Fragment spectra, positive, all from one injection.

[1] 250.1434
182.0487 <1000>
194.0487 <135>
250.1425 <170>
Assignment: The ion is C14H20NO3+. A better scan would help confirm this. RT 6.3 min.

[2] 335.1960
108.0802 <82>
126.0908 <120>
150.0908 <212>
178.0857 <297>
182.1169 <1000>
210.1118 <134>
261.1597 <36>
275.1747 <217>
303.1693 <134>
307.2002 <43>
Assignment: C18H27N2O4+; most likely C18H26N2O4 as [M+H]+. No structure assigned. RT 6.3 min.
Assigned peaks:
- 108.0802 C7H10N+
- 126.0908 C7H12NO+
- 150.0908 C9H12NO+ (loss of C9H15NO3)
- 178.0857 C10H12NO2+ (loss of C8H15NO2)
- 182.1169 C10H16NO2+ (loss of C8H11NO2)
- 210.1118 C11H16NO3+ (loss of C7H11NO)
- 275.1747 C16H23N2O2+ (loss of C2H4O2)
- 303.1693 C17H23N2O3+ (loss of CH4O)
- 307.2002 C17H27N2O3+ (loss of CO)

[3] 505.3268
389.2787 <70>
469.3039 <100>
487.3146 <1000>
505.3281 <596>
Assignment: Precursor loses H2O to 487.3146, 2 H2O to 469.3039. RT 6.3 min.

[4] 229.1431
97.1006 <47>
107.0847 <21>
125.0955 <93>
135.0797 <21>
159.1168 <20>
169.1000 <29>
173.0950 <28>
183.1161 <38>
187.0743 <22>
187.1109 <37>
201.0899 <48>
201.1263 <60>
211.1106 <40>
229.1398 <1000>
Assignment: Precursor loses C5H8O4 to 97.1006. Small ions: 169.1000 C13H13+, 125.0955 C8H13O+, 107.0847 C8H11+, 97.1006 C7H13+. RT 6.3 min.

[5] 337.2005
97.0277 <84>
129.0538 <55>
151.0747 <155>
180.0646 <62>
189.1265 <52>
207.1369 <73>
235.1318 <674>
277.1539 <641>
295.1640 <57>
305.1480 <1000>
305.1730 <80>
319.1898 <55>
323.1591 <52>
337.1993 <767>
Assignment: C19H29O5+; most likely C19H28O5 as [M+H]+. No structure assigned. RT 6.4 min.

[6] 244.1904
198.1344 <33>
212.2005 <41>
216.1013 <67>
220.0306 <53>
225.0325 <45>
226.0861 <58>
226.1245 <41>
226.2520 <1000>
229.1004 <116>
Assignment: Best ion formula, uncertain: C13H26NO3+. A better scan would help confirm this. RT 6.4 min.

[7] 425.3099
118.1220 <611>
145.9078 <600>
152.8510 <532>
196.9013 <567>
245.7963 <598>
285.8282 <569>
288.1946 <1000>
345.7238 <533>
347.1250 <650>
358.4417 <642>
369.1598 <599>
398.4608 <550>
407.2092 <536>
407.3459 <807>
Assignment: The ion is C21H45O8+. A better scan would help confirm this. RT 6.4 min.

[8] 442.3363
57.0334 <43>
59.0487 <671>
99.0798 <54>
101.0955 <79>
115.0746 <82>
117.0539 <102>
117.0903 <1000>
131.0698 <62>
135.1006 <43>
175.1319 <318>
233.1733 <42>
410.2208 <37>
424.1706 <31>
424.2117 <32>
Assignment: [M+NH4]+ of C21H44O8, probably PPG (7), CC(O)COC(C)COC(C)COC(C)COC(C)COC(C)COC(C)CO. Likely class: Organooxygen compounds. RT 6.4 min.
Candidates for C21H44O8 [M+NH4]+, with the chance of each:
- PPG (7), CC(O)COC(C)COC(C)COC(C)COC(C)COC(C)COC(C)CO 83%
- CC(O)COCC(C)OCC(C)OCC(C)OCC(C)OCC(C)OCC(C)O 3%
- not listed 14%
Assigned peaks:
- 57.0334 C3H5O+
- 59.0487 C3H7O+
- 99.0798 C6H11O+
- 101.0955 C6H13O+
- 115.0746 C6H11O2+
- 117.0539 C5H9O3+
- 117.0903 C6H13O2+
- 131.0698 C6H11O3+
- 135.1006 C6H15O3+
- 175.1319 C9H19O3+
- 233.1733 C12H25O4+

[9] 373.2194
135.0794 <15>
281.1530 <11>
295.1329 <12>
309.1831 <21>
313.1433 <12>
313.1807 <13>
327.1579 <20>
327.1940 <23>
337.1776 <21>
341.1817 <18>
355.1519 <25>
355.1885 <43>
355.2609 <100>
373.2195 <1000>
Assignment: Best ion formula, uncertain: C17H34NaO7+. A better scan would help confirm this. RT 6.6 min.

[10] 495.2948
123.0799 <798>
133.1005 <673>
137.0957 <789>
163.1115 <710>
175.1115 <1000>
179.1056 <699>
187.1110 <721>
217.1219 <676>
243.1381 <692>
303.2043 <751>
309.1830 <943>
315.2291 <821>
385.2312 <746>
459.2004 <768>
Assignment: Best ion formula, uncertain: C27H43O8+. RT 6.6 min.
Assigned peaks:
- 123.0799 C8H11O+
- 133.1005 C10H13+
- 137.0957 C9H13O+
- 163.1115 C11H15O+
- 175.1115 C12H15O+
- 179.1056 C11H15O2+
- 187.1110 C13H15O+
- 217.1219 C14H17O2+

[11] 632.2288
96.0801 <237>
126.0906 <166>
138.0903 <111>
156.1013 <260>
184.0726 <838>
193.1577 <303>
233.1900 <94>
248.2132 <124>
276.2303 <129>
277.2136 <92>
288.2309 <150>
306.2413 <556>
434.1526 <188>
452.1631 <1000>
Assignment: Precursor loses C6H12O6 to 452.1631. Small ions: 156.1013 C8H14NO2+, 138.0903 C8H12NO+, 126.0906 C7H12NO+, 96.0801 C6H10N+. RT 6.6 min.

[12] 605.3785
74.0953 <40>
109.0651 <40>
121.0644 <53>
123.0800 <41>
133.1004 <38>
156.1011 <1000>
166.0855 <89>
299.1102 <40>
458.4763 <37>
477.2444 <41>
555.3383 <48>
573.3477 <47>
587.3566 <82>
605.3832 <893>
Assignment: Small ions: 166.0855 C9H12NO2+, 156.1011 C8H14NO2+, 121.0644 C8H9O+. RT 6.7 min.

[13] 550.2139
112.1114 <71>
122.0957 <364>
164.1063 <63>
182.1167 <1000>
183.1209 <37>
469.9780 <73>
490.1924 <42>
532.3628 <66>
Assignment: Small ions: 164.1063 C10H14NO+, 122.0957 C8H12N+, 112.1114 C7H14N+. RT 6.7 min.

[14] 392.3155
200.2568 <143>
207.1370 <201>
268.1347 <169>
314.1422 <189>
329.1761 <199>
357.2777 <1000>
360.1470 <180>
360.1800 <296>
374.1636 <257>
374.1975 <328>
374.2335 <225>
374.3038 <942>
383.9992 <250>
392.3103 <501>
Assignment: The ion is C24H42NO3+. RT 6.7 min.

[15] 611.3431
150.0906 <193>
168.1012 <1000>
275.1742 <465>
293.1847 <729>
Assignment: The ion is C33H47N4O7+. Likely class: Tetrapyrroles and derivatives. A better scan would help confirm this. RT 6.8 min.
Assigned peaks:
- 150.0906 C9H12NO+
- 168.1012 C9H14NO2+
- 275.1742 C16H23N2O2+
- 293.1847 C16H25N2O3+

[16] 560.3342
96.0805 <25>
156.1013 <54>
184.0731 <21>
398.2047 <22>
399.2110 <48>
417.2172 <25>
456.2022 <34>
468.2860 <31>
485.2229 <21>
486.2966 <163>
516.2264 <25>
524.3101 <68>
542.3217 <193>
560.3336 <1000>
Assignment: Best ion formula, uncertain: C28H51NO8P+. This spectrum alone may not be enough to confirm it. RT 6.8 min.
Assigned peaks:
- 96.0805 C6H10N+
- 156.1013 C8H14NO2+
- 184.0731 C5H15NO4P+
- 468.2860 C25H43NO5P+ (loss of C3H8O3)
- 486.2966 C25H45NO6P+ (loss of C3H6O2)
- 524.3101 C28H47NO6P+ (loss of 2 H2O)
- 542.3217 C28H49NO7P+ (loss of H2O)
- 560.3336 precursor

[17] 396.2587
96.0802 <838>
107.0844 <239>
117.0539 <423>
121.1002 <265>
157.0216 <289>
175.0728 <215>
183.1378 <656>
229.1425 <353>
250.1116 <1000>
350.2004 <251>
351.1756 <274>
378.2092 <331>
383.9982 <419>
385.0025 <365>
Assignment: The ion is C18H38NO8+. A better scan would help confirm this. RT 6.8 min.

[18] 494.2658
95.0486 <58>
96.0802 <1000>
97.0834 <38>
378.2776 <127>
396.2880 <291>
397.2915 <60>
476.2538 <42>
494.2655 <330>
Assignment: Precursor loses H3PO4 to 396.2880. Small ions: 96.0802 C6H10N+, 95.0486 C6H7O+. RT 6.8 min.

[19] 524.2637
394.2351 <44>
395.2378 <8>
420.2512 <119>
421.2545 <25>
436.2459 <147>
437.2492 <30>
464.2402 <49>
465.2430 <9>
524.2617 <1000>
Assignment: Best ion formula, uncertain: C30H38NO7+. RT 6.8 min.
Assigned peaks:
- 394.2351 C25H32NO3+ (loss of C5H6O4)
- 420.2512 C27H34NO3+ (loss of C3H4O4)
- 436.2459 C27H34NO4+ (loss of C3H4O3)
- 464.2402 C28H34NO5+ (loss of C2H4O2)
- 524.2617 precursor

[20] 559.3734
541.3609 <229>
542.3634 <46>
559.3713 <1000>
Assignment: Best ion formula, uncertain: C32H51N2O6+. RT 6.9 min.
Candidates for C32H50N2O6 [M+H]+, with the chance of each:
- CC1CC(C)CC(C)C(O)C(C#N)=CC=CCC(C2CCCC2C(=O)N2CCOCC2)OC(=O)CC(O)C(C)C1 12%
- CC1(C)CC(C(CC(=O)O)NC(=O)CON=C2C=C3CCC4C(CCC5(C)C4CCC5(C)O)C3(C)CC2)CCO1 4%
- not listed 84%
Assigned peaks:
- 541.3609 C32H49N2O5+ (loss of H2O)
- 559.3713 precursor

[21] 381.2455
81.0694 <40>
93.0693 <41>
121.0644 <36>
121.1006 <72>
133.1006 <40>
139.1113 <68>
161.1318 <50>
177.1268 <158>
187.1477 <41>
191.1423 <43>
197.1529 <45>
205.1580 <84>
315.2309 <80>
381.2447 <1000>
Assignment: Candidate ion formulas, none certain: C22H37O3S+ (100% of fragment height). If C22H37O3S+: fragment formulas: 315.2309 C21H31O2+, 205.1580 C14H21O+, 197.1529 C12H21O2+, 191.1423 C13H19O+, 187.1477 C14H19+, 177.1268 C12H17O+, 161.1318 C12H17+, 139.1113 C9H15O+, 133.1006 C10H13+, 121.1006 C9H13+, 121.0644 C8H9O+, 93.0693 C7H9+, 81.0694 C6H9+. RT 7.0 min.

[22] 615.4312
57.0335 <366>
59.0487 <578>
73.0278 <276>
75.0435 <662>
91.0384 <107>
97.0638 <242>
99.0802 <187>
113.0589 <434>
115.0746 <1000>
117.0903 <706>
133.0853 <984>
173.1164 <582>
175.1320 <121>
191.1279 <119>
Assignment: [M+H]+ of C30H62O12; a weak lead is CC(O)COC(C)COC(C)COC(COCC(C)OCC(C)OC(C)CO)COCC(C)OCC(C)OC(C)CO or something close to it. RT 7.0 min.
Candidates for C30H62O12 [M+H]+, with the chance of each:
- CC(O)COC(C)COC(C)COCC(COCC(C)OCC(C)OCC(C)O)OCC(C)OCC(C)OCC(C)O 7%
- CC(CO)OCC(C)OCC(C)OCC(C)OCC(C)OCC(C)OCC(C)OCC(C)OCC(C)OCC(O)CO (in silico) 5%
- COCCOCC(O)COC(C)COC(C)COC(C)COC(C)COC(C)COC(C)COC(C)COC(C)CO 4%
- CC(O)COC(C)COC(C)COC(COCC(C)OCC(C)OC(C)CO)COCC(C)OCC(C)OC(C)CO 3%
- not listed 81%
Assigned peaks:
- 57.0335 C3H5O+
- 59.0487 C3H7O+
- 73.0278 C3H5O2+
- 75.0435 C3H7O2+
- 91.0384 C3H7O3+
- 97.0638 C6H9O+
- 99.0802 C6H11O+
- 113.0589 C6H9O2+
- 115.0746 C6H11O2+
- 117.0903 C6H13O2+
- 133.0853 C6H13O3+
- 173.1164 C9H17O3+
- 175.1320 C9H19O3+

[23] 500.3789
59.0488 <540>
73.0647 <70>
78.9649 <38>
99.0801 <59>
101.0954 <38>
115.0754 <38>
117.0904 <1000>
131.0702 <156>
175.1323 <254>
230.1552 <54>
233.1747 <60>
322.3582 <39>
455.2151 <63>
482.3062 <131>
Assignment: [M+NH4]+ of C24H50O9, probably PPG (8), CC(O)COC(C)COC(C)COC(C)COC(C)COC(C)COC(C)COC(C)CO. Likely class: Organooxygen compounds. RT 7.1 min.
Candidates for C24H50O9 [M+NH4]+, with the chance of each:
- PPG (8), CC(O)COC(C)COC(C)COC(C)COC(C)COC(C)COC(C)COC(C)CO 84%
- not listed 16%
Assigned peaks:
- 59.0488 C3H7O+
- 73.0647 C4H9O+
- 99.0801 C6H11O+
- 117.0904 C6H13O2+
- 131.0702 C6H11O3+
- 175.1323 C9H19O3+

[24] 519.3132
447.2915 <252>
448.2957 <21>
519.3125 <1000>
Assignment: Tentatively CCCCCCCOCCOCCOCCOCCOCCOCCOCCOCCC(=O)O (C24H48O10, [M+Na]+). RT 7.2 min.
Candidates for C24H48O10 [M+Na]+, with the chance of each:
- CCCCCCCOCCOCCOCCOCCOCCOCCOCCOCCC(=O)O 62%
- not listed 38%
Assigned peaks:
- 447.2915 C21H44NaO8+ (loss of C3H4O2)
- 519.3125 precursor

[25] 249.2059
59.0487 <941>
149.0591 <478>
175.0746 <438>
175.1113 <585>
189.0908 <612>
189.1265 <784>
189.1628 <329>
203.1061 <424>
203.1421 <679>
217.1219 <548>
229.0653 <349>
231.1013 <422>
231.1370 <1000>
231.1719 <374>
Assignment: Best ion formula, uncertain: C13H29O4+. This spectrum alone may not be enough to confirm it. RT 7.3 min.

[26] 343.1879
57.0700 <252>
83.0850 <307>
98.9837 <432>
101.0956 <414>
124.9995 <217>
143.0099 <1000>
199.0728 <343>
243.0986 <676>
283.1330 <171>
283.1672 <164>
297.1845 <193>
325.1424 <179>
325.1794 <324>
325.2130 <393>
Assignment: C14H32O7P+; most likely C14H31O7P as [M+H]+. No structure assigned. A better scan would help confirm this. RT 7.3 min.
Candidates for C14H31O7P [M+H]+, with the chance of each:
- bis(2-butoxyethyl) 2-hydroxyethyl phosphate, CCCCOCCOP(=O)(OCCO)OCCOCCCC 33%
- not listed 67%
Assigned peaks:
- 57.0700 C4H9+
- 83.0850 C6H11+
- 98.9837 H4O4P+
- 101.0956 C6H13O+
- 124.9995 C2H6O4P+
- 143.0099 C2H8O5P+
- 199.0728 C6H16O5P+ (loss of C8H16O2)
- 243.0986 C8H20O6P+ (loss of C6H12O)

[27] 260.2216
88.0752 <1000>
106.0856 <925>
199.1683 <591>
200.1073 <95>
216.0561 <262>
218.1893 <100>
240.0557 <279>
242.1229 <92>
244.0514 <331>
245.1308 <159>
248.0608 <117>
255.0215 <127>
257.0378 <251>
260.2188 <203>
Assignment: [M+H]+ of C14H29NO3, probably N,N-bis(2-hydroxyethyl)decanamide, CCCCCCCCCC(=O)N(CCO)CCO. Likely class: Fatty Acyls. A better scan would help confirm this. RT 7.3 min.
Candidates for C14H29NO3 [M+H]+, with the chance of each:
- N,N-bis(2-hydroxyethyl)decanamide, CCCCCCCCCC(=O)N(CCO)CCO 73%
- not listed 27%
Assigned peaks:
- 88.0752 C4H10NO+ (loss of C10H20O2)
- 106.0856 C4H12NO2+ (loss of C10H18O)
- 199.1683 C12H23O2+ (loss of C2H7NO)
- 260.2188 precursor

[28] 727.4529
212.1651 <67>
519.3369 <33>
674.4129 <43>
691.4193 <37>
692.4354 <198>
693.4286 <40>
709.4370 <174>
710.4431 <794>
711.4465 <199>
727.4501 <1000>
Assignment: Best ion formula, uncertain: C41H63N2O9+. A better scan would help confirm this. RT 7.4 min.

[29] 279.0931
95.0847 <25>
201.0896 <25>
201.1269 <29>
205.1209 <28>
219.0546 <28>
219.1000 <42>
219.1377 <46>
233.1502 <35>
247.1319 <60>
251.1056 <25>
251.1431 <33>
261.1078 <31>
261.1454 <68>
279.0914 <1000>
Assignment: Small ions: 95.0847 C7H11+. RT 7.4 min.

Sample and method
Source given for the study: environmental samples
MS platform: LTQ Orbitrap Elite
Run details: extract: PPL solid-phase extraction; material: seawater or river water; latitude and longitude as deposited: 32.63 N, 117.14 W; method: LC-MS/MS positive mode, LTQ Orbitrap Elite; setting: surf zone
Study: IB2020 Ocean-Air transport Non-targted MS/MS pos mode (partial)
